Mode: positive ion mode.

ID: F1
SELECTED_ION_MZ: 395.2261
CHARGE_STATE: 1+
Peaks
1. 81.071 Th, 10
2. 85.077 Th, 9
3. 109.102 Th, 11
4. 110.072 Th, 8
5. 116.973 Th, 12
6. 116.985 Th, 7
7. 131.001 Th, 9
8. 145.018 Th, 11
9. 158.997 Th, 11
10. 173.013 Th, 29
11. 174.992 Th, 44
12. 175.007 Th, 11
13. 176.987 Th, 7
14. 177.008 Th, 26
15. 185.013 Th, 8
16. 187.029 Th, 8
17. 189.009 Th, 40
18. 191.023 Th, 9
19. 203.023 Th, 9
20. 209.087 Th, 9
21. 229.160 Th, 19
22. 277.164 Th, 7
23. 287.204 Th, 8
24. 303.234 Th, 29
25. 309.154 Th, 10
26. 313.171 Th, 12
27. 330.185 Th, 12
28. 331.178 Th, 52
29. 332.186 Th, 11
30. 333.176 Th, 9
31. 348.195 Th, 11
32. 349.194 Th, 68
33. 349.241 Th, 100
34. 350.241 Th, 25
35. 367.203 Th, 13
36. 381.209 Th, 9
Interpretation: By mass alone: 110.072 C5H8N3+, 109.102 C8H13+. RT = 5.9 min

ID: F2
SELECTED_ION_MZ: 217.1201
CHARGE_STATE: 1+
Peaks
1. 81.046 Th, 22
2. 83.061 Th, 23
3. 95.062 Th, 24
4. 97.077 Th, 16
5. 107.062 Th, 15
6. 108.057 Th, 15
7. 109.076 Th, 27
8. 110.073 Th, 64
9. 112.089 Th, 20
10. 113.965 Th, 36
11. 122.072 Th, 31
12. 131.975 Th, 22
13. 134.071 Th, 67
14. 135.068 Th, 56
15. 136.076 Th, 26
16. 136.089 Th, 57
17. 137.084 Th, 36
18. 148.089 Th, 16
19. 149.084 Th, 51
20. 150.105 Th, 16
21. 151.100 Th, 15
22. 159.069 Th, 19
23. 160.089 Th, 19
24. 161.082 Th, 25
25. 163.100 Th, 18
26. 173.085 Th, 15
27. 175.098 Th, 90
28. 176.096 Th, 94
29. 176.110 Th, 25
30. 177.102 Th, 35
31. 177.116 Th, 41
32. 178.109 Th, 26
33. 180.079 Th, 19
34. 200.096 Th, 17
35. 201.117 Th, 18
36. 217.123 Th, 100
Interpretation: By mass alone: 134.071 C7H8N3+, 122.072 C6H8N3+, 109.076 C6H9N2+, 83.061 C4H7N2+. RT = 5.9 min

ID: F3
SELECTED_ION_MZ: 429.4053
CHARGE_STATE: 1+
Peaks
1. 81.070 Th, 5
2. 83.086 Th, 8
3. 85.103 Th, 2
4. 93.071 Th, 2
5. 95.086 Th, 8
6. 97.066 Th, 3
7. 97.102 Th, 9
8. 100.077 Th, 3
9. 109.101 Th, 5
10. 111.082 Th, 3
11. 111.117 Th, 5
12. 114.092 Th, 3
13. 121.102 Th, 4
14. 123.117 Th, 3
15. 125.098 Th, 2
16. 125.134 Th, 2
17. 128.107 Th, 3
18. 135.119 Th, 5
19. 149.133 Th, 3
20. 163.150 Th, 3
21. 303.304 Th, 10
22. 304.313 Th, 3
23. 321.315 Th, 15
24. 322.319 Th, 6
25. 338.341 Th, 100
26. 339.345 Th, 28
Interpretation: By mass alone: 109.101 C8H13+, 97.102 C7H13+, 95.086 C7H11+, 83.086 C6H11+. RT = 5.9 min

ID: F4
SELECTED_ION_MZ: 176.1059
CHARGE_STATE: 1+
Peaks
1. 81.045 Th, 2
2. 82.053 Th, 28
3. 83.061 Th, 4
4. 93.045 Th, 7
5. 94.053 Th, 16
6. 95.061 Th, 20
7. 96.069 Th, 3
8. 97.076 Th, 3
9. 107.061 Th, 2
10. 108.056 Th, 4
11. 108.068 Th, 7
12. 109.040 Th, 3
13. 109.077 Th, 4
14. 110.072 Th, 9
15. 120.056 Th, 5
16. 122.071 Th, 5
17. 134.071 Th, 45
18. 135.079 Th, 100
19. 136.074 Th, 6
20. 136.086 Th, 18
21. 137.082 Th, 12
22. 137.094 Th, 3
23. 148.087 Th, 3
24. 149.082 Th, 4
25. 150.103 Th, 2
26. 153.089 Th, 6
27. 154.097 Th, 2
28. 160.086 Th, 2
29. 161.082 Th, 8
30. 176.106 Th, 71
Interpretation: By mass alone: 134.071 C7H8N3+, 110.072 C5H8N3+. RT = 5.9 min

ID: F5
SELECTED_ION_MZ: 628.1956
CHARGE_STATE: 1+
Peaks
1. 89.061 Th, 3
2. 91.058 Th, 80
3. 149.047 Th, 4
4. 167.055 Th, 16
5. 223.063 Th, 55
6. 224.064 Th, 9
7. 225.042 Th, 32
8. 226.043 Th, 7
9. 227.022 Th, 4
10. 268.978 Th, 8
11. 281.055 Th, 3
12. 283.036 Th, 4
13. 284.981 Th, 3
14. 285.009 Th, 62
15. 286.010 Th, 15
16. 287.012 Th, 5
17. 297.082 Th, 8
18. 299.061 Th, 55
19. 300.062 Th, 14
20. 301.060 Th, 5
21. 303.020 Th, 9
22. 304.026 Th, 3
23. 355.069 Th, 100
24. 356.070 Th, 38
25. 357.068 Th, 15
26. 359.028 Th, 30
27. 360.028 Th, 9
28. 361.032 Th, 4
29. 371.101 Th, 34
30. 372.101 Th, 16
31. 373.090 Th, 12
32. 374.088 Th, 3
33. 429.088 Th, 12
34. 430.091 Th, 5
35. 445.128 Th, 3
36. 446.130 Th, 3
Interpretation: Reads as siloxane background ion. (p = 0.95). RT = 5.9 min

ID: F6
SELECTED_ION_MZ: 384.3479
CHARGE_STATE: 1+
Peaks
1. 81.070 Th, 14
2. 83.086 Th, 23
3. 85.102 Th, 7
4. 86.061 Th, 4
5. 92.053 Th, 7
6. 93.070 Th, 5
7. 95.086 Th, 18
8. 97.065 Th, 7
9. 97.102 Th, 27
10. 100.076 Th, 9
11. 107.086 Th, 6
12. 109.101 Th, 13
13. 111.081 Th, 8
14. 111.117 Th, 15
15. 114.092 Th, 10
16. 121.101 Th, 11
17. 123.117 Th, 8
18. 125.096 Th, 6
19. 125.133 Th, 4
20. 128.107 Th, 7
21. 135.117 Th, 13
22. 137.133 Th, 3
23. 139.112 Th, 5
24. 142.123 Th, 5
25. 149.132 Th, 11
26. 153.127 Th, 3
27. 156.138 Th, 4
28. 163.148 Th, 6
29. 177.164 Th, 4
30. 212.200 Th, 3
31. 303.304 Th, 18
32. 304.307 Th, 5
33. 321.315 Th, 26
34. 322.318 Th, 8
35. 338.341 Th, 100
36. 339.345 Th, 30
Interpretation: Ion C23H46NO3+, likely [M+H]+ of C23H45NO3; structure open. RT = 5.9 min

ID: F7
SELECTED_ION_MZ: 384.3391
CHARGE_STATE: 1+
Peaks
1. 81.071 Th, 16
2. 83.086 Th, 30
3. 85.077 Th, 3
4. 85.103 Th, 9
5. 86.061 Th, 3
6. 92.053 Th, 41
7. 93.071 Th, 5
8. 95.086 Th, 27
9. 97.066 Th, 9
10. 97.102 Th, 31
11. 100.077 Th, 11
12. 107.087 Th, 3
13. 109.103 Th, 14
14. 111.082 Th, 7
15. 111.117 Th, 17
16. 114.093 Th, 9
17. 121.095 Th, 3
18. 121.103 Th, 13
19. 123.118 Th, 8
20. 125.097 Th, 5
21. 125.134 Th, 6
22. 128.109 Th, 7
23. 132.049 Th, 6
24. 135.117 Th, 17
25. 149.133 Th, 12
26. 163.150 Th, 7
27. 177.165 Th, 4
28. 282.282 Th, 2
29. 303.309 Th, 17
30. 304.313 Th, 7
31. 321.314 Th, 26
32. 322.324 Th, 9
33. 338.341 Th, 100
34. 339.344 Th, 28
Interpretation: By mass alone: 149.133 C11H17+, 135.117 C10H15+, 125.134 C9H17+, 111.117 C8H15+, 97.102 C7H13+, 95.086 C7H11+, 83.086 C6H11+, 81.071 C6H9+. RT = 5.9 min

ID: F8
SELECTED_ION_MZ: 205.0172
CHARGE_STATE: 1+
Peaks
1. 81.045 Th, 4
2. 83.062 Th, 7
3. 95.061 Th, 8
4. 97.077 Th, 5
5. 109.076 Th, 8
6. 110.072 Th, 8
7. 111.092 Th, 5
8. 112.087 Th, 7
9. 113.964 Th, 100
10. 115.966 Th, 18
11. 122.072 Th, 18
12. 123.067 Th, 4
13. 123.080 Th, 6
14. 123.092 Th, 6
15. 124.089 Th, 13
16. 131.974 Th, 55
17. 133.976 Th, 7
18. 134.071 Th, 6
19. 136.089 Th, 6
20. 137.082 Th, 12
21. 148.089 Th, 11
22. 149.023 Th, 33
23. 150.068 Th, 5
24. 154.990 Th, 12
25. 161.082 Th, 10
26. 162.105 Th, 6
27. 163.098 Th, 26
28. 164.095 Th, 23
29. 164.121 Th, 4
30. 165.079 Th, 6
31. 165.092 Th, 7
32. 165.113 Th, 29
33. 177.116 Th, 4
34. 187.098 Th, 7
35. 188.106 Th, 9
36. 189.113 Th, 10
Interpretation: Likely iron adduct ion: FeC7H9N4+. (p = 0.77). RT = 5.9 min

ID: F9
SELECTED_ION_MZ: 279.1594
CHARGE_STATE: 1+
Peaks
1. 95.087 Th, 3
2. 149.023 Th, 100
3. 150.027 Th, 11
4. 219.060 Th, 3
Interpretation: [M+H]+ of C16H22O4; a weak lead is Dibutyl phthalate, CCCCOC(=O)c1ccccc1C(=O)OCCCC or something close to it. Class: Benzene and substituted derivatives. (p = 0.66). RT = 5.9 min.
Possible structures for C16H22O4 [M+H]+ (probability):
  Dibutyl phthalate, CCCCOC(=O)c1ccccc1C(=O)OCCCC: 66%
  Diisobutyl phthalate, CC(C)COC(=O)c1ccccc1C(=O)OCC(C)C: 8%
  none of these: 26%
Peak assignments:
  m/z 149.023 C8H5O3+

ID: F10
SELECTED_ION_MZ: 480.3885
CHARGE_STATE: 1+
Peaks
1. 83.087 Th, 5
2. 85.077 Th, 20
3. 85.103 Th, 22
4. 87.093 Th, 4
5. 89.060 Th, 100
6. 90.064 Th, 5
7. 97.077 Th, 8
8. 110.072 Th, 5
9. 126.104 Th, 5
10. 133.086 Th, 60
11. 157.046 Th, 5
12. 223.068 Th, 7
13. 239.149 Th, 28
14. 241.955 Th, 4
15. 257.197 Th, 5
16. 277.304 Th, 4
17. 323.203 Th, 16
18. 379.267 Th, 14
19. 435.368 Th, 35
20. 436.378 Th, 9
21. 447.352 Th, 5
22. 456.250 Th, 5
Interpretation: Tentative composition C25H54NO7+. (p = 0.66). RT = 5.9 min.
Peak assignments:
  m/z 83.087 C6H11+
  m/z 435.368 C24H51O6+ loss of CH3NO

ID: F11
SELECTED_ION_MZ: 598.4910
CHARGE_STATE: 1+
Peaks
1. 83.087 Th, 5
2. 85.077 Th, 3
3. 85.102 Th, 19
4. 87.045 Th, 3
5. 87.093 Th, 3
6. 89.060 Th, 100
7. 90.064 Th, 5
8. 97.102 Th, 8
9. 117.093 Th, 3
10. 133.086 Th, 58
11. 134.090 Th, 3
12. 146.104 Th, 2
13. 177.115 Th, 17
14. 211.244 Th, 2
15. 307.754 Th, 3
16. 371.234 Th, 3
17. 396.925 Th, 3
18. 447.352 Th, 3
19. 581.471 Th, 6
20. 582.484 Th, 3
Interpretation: [M+NH4]+ of C31H64O9; a weak lead is CCCCCCCCCCCCCCCOCCOCCOCCOCCOCCOCCOCCOCCO or something close to it. Class: Organooxygen compounds. (p = 0.67). RT = 5.9 min.
Possible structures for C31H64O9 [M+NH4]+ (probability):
  CCCCCCCCCCCCCCCOCCOCCOCCOCCOCCOCCOCCOCCO: 67%
  none of these: 33%
Peak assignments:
  m/z 83.087 C6H11+
  m/z 85.102 C6H13+
  m/z 97.102 C7H13+

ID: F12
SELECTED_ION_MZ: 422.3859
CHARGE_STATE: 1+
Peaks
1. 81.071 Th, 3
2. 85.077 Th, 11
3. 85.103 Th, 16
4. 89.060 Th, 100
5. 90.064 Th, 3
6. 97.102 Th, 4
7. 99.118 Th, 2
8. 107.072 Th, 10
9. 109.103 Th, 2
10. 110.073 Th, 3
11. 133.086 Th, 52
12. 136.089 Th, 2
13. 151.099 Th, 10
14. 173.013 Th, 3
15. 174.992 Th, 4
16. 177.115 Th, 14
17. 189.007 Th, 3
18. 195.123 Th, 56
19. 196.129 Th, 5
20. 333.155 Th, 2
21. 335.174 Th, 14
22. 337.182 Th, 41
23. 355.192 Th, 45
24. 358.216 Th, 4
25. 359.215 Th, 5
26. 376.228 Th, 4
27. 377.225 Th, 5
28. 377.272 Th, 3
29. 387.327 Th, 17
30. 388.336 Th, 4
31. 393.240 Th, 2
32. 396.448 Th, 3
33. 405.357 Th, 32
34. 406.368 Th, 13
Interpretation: Tentative composition C23H52NO5+. This scan alone may not settle the call. RT = 5.9 min

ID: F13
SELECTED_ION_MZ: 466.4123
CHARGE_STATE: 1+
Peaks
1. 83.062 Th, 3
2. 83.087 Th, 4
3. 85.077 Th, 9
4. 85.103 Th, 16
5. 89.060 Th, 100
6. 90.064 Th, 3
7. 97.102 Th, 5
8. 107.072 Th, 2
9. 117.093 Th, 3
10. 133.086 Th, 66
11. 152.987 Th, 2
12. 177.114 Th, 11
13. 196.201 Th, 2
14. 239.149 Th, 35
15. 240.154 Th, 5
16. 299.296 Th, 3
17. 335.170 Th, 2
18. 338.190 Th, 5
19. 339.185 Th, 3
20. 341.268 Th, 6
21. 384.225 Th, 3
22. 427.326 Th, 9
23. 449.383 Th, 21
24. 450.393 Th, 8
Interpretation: Ion C25H56NO6+, likely [M+NH4]+ of C25H52O6; structure open. This scan alone may not settle the call. (p = 0.76). RT = 5.9 min.
Possible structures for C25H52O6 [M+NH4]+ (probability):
  CCCCCCCCCCCCOCCOCCOCC(C)OCC(C)OCC(C)O (in silico): 8%
  CCCCCCCCCCCCOCC(C)OCC(C)OCC(C)OCCOCCO: 4%
  none of these: 88%
Peak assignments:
  m/z 97.102 C7H13+
  m/z 239.149 C10H23O6+

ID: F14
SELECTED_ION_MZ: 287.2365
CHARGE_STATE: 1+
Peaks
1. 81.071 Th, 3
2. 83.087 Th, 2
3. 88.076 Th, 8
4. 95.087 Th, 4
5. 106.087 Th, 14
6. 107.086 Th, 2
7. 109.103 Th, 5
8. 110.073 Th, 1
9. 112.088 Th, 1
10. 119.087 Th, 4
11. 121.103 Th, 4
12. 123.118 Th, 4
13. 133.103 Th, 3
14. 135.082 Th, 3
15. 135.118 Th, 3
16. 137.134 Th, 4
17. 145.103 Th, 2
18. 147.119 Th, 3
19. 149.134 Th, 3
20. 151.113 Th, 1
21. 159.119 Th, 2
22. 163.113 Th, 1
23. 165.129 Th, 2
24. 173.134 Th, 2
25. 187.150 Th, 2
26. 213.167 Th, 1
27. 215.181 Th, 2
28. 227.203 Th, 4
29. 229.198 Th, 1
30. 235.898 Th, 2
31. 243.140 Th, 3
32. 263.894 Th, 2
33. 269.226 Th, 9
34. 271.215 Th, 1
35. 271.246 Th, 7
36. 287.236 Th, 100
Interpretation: The ion is C20H31O+. RT = 5.9 min

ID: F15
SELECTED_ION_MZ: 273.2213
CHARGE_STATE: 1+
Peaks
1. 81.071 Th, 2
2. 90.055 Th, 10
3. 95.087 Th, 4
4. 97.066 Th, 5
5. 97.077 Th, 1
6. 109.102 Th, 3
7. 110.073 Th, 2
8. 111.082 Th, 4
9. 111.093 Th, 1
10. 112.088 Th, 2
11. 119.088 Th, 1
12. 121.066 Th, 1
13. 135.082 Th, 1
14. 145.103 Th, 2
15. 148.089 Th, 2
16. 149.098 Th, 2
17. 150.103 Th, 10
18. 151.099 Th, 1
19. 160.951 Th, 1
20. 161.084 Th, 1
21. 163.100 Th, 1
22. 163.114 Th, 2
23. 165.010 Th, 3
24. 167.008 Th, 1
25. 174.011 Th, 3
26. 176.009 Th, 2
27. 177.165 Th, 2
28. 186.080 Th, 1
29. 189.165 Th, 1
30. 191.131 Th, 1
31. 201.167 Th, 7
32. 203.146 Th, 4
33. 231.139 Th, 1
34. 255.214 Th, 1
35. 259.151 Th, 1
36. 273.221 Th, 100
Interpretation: The ion is C19H29O+. This scan alone may not settle the call. RT = 6.0 min

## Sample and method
Acquired on: Q Exactive
Run type: blank
Study: MS Group 4 Person 4.1 through 4.4
